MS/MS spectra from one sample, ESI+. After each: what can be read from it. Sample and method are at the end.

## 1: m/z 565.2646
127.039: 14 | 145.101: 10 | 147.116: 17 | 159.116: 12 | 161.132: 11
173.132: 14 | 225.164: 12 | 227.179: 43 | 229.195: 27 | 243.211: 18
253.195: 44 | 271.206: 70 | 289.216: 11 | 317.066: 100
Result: Ion formula C29H41O11+; adduct and structure open. Retention time: 680 s.
Peak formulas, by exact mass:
127.039 C6H7O3+
145.101 C11H13+
147.116 C11H15+
159.116 C12H15+
161.132 C12H17+
173.132 C13H17+
225.164 C17H21+
227.179 C17H23+
229.195 C17H25+
243.211 C18H27+
253.195 C19H25+
271.206 C19H27O+
289.216 C19H29O2+

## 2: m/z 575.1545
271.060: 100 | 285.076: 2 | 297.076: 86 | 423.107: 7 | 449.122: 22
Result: Ion C31H27O11+, likely [M+H]+ of C31H26O11; structure open. Retention time: 680 s.
Peak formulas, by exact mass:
271.060 C15H11O5+
297.076 C17H13O5+
423.107 C23H19O8+
449.122 C25H21O8+

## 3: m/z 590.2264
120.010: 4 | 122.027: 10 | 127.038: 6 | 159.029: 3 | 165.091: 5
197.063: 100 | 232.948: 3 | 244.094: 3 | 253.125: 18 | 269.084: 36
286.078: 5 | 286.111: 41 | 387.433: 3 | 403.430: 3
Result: By mass alone: 165.091 C10H13O2+, 127.038 C6H7O3+. Retention time: 681 s.

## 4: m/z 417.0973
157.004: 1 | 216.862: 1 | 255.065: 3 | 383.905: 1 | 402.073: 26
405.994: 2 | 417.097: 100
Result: Formula candidates: C19H22NaO7S+ (69% of fragment height). Retention time: 682 s.

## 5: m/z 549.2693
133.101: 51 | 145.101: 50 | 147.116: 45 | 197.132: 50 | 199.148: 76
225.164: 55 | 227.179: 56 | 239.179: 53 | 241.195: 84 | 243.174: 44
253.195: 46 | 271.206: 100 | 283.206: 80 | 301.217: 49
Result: Ion formula C29H41O10+; adduct and structure open. Retention time: 682 s.
Peak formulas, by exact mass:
133.101 C10H13+
145.101 C11H13+
147.116 C11H15+
197.132 C15H17+
199.148 C15H19+
225.164 C17H21+
227.179 C17H23+
239.179 C18H23+
241.195 C18H25+
243.174 C17H23O+
253.195 C19H25+

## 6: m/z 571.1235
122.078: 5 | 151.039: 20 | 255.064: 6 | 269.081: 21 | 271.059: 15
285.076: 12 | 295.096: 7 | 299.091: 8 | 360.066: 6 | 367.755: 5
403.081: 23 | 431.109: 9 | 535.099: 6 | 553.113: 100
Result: Ion C31H23O11+, likely [M+H]+ of C31H22O11; structure open. Retention time: 683 s.

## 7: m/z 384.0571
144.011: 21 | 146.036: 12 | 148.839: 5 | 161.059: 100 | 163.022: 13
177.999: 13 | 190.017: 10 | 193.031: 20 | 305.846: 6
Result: Ion formula probably C16H18NO6S2+. Retention time: 685 s.
Peak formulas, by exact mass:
144.011 C5H6NO2S+
146.036 C9H6O2+•
161.059 C10H9O2+
163.022 C9H7OS+
177.999 C5H8NO2S2+
190.017 C6H8NO4S+
193.031 C10H9O2S+

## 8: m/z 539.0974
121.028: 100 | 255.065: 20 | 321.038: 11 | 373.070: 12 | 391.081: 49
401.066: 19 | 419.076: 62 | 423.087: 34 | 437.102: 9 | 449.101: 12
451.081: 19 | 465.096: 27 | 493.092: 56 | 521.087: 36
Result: Ion C30H19O10+, likely [M+H]+ of C30H18O10; structure open. Retention time: 687 s.

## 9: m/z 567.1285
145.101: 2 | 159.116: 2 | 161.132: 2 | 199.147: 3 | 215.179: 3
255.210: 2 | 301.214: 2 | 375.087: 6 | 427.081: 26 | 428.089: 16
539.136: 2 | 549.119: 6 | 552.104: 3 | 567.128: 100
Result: Ion formula probably C32H23O10+. Retention time: 688 s.

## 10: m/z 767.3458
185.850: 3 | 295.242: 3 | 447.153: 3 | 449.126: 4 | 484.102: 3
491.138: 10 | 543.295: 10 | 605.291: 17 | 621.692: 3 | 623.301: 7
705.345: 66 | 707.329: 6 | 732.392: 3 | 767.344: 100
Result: Ion formula probably C36H56NaO16+. Retention time: 688 s.
Peak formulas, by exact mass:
491.138 C20H27O14+
605.291 C30H46NaO11+
623.301 C30H48NaO12+
705.345 C35H54NaO13+ (loss of CH2O3)
767.344 precursor

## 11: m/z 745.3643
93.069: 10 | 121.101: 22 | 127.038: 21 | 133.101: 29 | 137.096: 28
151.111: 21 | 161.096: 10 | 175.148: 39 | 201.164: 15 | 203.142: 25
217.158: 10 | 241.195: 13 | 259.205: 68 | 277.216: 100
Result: Ion formula probably C36H57O16+. Retention time: 688 s.
Peak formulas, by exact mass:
93.069 C7H9+
121.101 C9H13+
127.038 C6H7O3+
133.101 C10H13+
137.096 C9H13O+
151.111 C10H15O+
161.096 C11H13O+
175.148 C13H19+
201.164 C15H21+
203.142 C14H19O+
217.158 C15H21O+
259.205 C18H27O+
277.216 C18H29O2+

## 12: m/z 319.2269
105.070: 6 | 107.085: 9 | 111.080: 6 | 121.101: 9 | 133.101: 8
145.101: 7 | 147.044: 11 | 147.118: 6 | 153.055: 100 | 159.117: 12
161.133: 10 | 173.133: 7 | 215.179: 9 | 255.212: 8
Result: Ion C20H31O3+, likely [M+H]+ of C20H30O3; structure open. Retention time: 689 s.
Peak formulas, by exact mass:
105.070 C8H9+
107.085 C8H11+
111.080 C7H11O+
121.101 C9H13+
133.101 C10H13+
145.101 C11H13+
147.044 C9H7O2+
153.055 C8H9O3+
159.117 C12H15+
161.133 C12H17+
173.133 C13H17+
215.179 C16H23+

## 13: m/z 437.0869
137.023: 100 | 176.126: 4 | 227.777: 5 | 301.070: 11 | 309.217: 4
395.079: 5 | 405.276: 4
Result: Ion formula probably C23H17O9+. Retention time: 691 s.
Peak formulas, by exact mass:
137.023 C7H5O3+
301.070 C16H13O6+

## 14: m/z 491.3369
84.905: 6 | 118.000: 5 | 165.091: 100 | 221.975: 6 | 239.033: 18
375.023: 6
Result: Ion formula probably C29H47O6+. Retention time: 692 s.
Peak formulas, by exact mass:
165.091 C10H13O2+

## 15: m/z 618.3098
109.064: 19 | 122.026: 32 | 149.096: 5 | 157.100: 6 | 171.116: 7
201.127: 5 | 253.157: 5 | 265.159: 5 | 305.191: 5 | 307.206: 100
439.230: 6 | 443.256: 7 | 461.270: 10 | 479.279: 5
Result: By mass alone: 171.116 C13H15+, 157.100 C12H13+, 109.064 C7H9O+. Retention time: 693 s.

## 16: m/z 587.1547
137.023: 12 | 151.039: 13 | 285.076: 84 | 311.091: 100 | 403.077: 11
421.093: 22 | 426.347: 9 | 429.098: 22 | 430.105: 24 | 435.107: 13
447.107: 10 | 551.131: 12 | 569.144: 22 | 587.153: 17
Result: Ion formula probably C32H27O11+. A better scan would help confirm this. Retention time: 693 s.

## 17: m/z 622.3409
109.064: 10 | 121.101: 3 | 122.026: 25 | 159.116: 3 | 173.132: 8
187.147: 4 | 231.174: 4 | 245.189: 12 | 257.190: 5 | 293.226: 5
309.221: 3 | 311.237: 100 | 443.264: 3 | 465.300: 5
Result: Ion formula probably C33H52NO8S+. Retention time: 693 s.
Peak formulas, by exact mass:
109.064 C7H9O+
122.026 C3H8NO2S+
173.132 C13H17+
187.147 C14H19+
245.189 C17H25O+
257.190 C18H25O+
293.226 C22H29+
311.237 C22H31O+

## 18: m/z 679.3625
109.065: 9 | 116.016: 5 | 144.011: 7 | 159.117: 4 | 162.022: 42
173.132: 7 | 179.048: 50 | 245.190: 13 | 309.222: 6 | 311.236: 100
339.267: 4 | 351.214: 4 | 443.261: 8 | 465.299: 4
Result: By mass alone: 173.132 C13H17+, 109.065 C7H9O+. Retention time: 693 s.

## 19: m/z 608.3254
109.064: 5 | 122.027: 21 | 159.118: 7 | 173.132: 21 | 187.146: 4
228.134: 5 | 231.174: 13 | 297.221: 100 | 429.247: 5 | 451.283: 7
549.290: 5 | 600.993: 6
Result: By mass alone: 173.132 C13H17+, 109.064 C7H9O+. Retention time: 693 s.

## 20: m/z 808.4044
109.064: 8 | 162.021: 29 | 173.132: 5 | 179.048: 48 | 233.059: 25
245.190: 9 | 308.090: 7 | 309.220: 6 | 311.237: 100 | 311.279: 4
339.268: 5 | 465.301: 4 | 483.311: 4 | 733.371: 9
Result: By mass alone: 173.132 C13H17+, 109.064 C7H9O+. Retention time: 694 s.

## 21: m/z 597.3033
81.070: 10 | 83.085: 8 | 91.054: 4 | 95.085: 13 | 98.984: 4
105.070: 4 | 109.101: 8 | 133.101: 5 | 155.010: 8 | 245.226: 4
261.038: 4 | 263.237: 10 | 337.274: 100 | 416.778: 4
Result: Ion formula C27H50O12P+; adduct and structure open. Retention time: 694 s.

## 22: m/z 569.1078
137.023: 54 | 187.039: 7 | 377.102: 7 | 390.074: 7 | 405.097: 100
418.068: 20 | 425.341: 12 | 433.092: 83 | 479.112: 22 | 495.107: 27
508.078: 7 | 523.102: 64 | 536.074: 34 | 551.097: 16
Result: Ion C31H21O11+, likely [M+H]+ of C31H20O11; structure open. Retention time: 697 s.

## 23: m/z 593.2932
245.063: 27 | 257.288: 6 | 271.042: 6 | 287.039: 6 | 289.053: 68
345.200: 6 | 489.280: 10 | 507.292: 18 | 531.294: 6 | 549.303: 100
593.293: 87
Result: Ion formula C29H46NaO11+; adduct and structure open. Retention time: 698 s.
Peak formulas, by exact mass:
245.063 C8H14NaO7+
271.042 C9H12NaO8+
287.039 C11H11O9+
289.053 C9H14NaO9+
489.280 C26H42NaO7+
507.292 C26H44NaO8+ (loss of C3H2O3)
593.293 precursor

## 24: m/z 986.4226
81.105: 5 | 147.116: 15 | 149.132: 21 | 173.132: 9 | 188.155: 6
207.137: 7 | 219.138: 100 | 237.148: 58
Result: By mass alone: 173.132 C13H17+, 149.132 C11H17+, 147.116 C11H15+. Retention time: 702 s.

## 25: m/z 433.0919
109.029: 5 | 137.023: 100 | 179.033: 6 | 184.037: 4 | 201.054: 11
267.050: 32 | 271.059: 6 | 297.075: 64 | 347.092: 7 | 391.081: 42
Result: Ion C24H17O8+, likely [M+H]+ of C24H16O8; structure open. Retention time: 703 s.
Peak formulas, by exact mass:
137.023 C7H5O3+
179.033 C9H7O4+
201.054 C12H9O3+
267.050 C12H11O7+
271.059 C15H11O5+
297.075 C17H13O5+
391.081 C22H15O7+ (loss of C2H2O)

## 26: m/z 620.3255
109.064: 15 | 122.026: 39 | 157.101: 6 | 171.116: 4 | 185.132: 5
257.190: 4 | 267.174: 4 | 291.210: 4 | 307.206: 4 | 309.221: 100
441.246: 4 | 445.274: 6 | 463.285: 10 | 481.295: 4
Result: Ion formula probably C33H50NO8S+. Retention time: 705 s.
Peak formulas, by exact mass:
109.064 C7H9O+
122.026 C3H8NO2S+
157.101 C12H13+
171.116 C13H15+
185.132 C14H17+
267.174 C19H23O+
309.221 C22H29O+

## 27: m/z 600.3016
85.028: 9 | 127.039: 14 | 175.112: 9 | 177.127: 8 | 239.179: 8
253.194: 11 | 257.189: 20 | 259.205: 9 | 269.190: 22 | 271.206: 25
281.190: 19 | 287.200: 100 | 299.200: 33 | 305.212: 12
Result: Ion C29H46NO12+, likely [M+NH4]+ of C29H42O12; structure open. Retention time: 705 s.
Peak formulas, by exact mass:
85.028 C4H5O2+
127.039 C6H7O3+
177.127 C12H17O+
239.179 C18H23+
253.194 C19H25+
257.189 C18H25O+
259.205 C18H27O+
269.190 C19H25O+
281.190 C20H25O+
287.200 C19H27O2+
299.200 C20H27O2+
305.212 C22H27N+•

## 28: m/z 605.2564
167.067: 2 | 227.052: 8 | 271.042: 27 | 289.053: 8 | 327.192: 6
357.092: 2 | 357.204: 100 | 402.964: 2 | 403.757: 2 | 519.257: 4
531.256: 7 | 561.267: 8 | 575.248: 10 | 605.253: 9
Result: Ion C29H42NaO12+, likely [M+Na]+ of C29H42O12; structure open. Retention time: 705 s.

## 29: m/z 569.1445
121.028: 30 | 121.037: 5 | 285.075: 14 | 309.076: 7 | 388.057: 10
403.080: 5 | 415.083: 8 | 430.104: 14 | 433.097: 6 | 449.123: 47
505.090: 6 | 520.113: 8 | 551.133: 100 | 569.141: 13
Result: Ion formula probably C32H25O10+. Retention time: 705 s.
Peak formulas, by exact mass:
121.028 C7H5O2+
285.075 C16H13O5+
403.080 C23H15O7+
430.104 C25H18O7+•
449.123 C25H21O8+
505.090 C30H17O8+ (loss of C2H8O2)
551.133 C32H23O9+ (loss of H2O)
569.141 precursor

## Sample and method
Sample origin: Sorghum bicolor
MS platform: Orbitrap Fusion
Sample metadata: method: HSS T3 reversed-phase LC, positive ESI, Orbitrap Fusion; material: root; strain: accession PI29
Dataset: Sorghum Root Metabolomics
